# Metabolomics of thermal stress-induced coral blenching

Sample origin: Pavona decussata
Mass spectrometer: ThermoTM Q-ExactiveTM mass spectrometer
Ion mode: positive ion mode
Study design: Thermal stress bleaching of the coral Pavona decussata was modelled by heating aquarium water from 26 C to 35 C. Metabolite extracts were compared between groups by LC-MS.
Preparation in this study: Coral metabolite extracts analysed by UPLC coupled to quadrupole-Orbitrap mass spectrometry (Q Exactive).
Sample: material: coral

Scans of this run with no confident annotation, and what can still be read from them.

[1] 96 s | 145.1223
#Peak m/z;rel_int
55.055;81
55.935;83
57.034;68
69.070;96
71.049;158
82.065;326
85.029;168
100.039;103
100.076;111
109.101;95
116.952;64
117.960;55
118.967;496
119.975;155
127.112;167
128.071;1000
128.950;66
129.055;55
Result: Neutral losses: H2O to 127.112. Likely formula C8H16O2 ([M+H]+, ion C8H17O2+). Some main peaks are unassigned, so the spectrum may be mixed.

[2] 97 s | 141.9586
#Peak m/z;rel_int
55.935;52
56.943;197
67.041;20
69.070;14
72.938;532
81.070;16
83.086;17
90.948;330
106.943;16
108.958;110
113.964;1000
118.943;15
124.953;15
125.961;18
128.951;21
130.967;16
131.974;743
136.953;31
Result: Reads as inorganic or metal-containing ion. (p = 0.80)

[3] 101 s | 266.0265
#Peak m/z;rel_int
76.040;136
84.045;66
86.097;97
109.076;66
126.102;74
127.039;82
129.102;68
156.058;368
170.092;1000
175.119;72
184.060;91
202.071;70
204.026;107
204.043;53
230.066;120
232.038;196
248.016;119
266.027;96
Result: Neutral losses: H2O to 248.016, H2S to 232.038. Small ions: 127.039 C6H7O3+, 84.045 C4H6NO+, 76.040 C2H6NO2+.

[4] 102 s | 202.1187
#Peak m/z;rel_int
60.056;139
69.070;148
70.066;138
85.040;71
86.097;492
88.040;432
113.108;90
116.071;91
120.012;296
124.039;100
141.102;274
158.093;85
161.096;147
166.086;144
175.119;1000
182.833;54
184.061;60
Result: Small ions: 141.102 C7H13N2O+, 88.040 C3H6NO2+, 86.097 C5H12N+, 70.066 C4H8N+, 69.070 C5H9+. Possible markers: 86.097 (leucine or isoleucine immonium).

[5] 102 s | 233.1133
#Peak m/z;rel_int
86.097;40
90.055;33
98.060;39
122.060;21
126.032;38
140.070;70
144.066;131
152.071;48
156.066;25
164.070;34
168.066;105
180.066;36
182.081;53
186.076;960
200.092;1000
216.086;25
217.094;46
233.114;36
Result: Ion formula probably C9H17N2O5+. (p = 0.76)

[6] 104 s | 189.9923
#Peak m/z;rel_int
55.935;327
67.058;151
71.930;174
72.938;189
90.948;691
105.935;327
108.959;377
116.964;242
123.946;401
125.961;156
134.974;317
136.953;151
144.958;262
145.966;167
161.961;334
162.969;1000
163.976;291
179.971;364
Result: Reads as inorganic or metal-containing ion. (p = 0.80)

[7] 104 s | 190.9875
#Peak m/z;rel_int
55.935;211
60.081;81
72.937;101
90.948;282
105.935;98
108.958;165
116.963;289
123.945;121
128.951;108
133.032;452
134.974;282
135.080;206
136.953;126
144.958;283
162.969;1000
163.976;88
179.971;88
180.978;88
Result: Reads as inorganic or metal-containing ion. (p = 0.80)

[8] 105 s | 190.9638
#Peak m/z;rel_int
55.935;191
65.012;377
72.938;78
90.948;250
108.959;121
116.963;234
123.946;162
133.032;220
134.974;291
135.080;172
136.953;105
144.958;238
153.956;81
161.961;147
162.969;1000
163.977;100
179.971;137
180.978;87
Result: Reads as inorganic or metal-containing ion. (p = 0.65)

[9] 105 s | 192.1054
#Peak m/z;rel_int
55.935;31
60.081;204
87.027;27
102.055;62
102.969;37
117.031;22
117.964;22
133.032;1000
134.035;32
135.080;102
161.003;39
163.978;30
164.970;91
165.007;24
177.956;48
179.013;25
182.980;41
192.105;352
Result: Neutral losses: C3H9N to 133.032. Ion formula probably C8H18NO2S+. The call may need more than this one scan. (p = 0.81).
Structure candidates for C8H18NO2S [M]+, most likely first: 0.34 [(1S)-1-carboxy-3-methylsulfanylpropyl]-trimethylazanium, CSCCC(C(=O)O)[N+](C)(C)C; 0.66 something else

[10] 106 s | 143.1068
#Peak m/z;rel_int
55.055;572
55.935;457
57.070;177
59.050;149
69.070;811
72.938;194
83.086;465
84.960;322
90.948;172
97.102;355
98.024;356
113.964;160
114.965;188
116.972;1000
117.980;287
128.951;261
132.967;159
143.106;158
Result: Neutral losses: CH2O2 to 97.102, C2H4O2 to 83.086. Likely formula C8H14O2 ([M+H]+, ion C8H15O2+). Some main peaks are unassigned, so the spectrum may be mixed.

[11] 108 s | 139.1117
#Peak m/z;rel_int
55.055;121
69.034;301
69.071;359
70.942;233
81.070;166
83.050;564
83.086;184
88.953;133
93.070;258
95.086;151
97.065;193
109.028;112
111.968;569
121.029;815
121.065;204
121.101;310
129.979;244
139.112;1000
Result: Neutral losses: H2O to 121.101, C3H6 to 97.065, C2H6O to 93.070, C4H8 to 83.050. Composition C9H15O+; not identified further. (p = 1.00)

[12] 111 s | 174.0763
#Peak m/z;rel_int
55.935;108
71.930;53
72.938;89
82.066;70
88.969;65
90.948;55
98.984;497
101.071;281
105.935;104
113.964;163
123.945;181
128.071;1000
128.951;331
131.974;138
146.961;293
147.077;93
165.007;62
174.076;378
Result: Neutral losses: CH2O2 to 128.071. Likely formula C7H11NO4 ([M+H]+, ion C7H12NO4+). Some main peaks are unassigned, so the spectrum may be mixed.

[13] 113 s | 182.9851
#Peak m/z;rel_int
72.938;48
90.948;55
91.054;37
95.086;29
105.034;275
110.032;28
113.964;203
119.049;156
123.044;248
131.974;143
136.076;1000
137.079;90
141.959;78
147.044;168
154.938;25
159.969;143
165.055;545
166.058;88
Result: Unassigned.

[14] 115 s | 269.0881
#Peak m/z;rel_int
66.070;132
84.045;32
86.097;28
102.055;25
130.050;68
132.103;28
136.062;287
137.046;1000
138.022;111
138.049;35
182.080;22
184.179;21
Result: Neutral losses: C5H8O4 to 137.046. Likely Inosine, O=c1nc[nH]c2c1ncn2C1OC(CO)C(O)C1O (C10H12N4O5, [M+H]+). Likely class: Purine nucleosides. (p = 0.88).
Structure candidates for C10H12N4O5 [M+H]+, most likely first: 0.88 Inosine, O=c1nc[nH]c2c1ncn2C1OC(CO)C(O)C1O; 0.12 something else

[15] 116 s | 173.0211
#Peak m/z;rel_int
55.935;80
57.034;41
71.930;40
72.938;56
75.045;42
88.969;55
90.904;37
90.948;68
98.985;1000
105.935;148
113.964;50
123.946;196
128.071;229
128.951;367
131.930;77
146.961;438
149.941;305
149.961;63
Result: Likely formula C3H9O6P ([M+H]+, ion C3H10O6P+). Some main peaks are unassigned, so the spectrum may be mixed.

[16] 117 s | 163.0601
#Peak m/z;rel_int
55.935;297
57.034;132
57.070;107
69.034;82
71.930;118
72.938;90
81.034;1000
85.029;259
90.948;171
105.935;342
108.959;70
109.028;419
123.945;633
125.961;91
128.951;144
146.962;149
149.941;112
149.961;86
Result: Neutral losses: 3 H2O to 109.028. Composition C6H11O5+; not identified further.

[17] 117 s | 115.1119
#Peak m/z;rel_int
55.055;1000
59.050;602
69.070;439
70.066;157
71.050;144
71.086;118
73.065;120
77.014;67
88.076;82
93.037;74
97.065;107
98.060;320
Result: Neutral losses: C3H6 to 73.065, C2H6O to 69.070, C4H8 to 59.050. Small ions: 71.050 C4H7O+, 70.066 C4H8N+, 69.070 C5H9+, 59.050 C3H7O+, 55.055 C4H7+. Possible markers: 70.066 (proline immonium).

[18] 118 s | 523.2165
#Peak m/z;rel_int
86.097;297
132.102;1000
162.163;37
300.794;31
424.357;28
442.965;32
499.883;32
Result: Small ions: 132.102 C6H14NO2+, 86.097 C5H12N+. Possible markers: 86.097 (leucine or isoleucine immonium).

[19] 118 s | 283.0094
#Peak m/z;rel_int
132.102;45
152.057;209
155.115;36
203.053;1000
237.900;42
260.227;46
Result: Neutral losses: SO3 to 203.053. Tentative formulas, best first: C12H11O4S2+ 0.10.

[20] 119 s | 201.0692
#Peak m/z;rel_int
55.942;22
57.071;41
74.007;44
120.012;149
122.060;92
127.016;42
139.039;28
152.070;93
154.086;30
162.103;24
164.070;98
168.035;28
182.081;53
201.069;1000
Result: Small ions: 122.060 C7H8NO+, 57.071 C4H9+.

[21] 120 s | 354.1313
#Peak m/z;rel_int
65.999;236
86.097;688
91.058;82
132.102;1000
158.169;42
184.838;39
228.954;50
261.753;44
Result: Small ions: 132.102 C6H14NO2+, 86.097 C5H12N+. Possible markers: 86.097 (leucine or isoleucine immonium).

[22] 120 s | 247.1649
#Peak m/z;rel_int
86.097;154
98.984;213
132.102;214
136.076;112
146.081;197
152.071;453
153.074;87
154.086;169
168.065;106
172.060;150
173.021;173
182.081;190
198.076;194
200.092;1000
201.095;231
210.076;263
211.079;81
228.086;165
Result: Composition C11H23N2O4+; not identified further. A better scan would help confirm this.

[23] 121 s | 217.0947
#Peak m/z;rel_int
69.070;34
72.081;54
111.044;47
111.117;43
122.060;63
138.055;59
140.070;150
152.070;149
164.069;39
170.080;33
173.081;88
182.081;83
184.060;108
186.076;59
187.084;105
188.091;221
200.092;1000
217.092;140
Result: Neutral losses: CH2O to 187.084. Small ions: 138.055 C7H8NO2+, 72.081 C4H10N+.

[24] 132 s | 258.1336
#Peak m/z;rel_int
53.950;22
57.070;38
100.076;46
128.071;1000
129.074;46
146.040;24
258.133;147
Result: Ion formula probably C12H20NO5+. (p = 0.66)

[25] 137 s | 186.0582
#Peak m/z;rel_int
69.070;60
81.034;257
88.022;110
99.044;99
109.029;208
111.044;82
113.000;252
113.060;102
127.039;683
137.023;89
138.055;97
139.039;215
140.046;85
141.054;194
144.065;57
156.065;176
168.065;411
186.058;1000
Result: Neutral losses: CH4S to 138.055. Small ions: 113.060 C6H9O2+, 111.044 C6H7O2+, 109.029 C6H5O2+, 99.044 C5H7O2+, 81.034 C5H5O+.
